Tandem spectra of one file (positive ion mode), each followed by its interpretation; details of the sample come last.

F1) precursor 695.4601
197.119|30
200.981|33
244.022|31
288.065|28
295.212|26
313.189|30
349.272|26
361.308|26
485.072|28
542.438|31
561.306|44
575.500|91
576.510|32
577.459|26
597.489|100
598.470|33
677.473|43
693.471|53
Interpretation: Tentative composition C37H69NaO8P+. Eluted at 11.0 min.

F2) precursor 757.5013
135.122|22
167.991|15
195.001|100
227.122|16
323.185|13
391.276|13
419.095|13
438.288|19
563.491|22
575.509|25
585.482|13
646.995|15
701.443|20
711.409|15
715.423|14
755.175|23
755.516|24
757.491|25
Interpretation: Neutral losses: C4H8 to 701.443. Eluted at 11.1 min.

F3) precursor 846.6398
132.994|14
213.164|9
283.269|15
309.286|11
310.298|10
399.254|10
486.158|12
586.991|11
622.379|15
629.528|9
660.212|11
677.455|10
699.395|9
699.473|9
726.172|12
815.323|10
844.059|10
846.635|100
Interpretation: Not annotated. Eluted at 11.3 min.

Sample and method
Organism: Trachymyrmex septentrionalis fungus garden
Mass spectrometer: maXis
Study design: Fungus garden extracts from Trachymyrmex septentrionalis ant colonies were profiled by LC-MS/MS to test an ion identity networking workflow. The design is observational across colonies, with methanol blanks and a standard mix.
Run details: method: reverse phase C18, ESI positive, maXis Q-TOF; latitude and longitude as deposited: 34.68 N, 78.60 W; material: fungus garden; extract: dichloromethane-methanol 2:1
Dataset: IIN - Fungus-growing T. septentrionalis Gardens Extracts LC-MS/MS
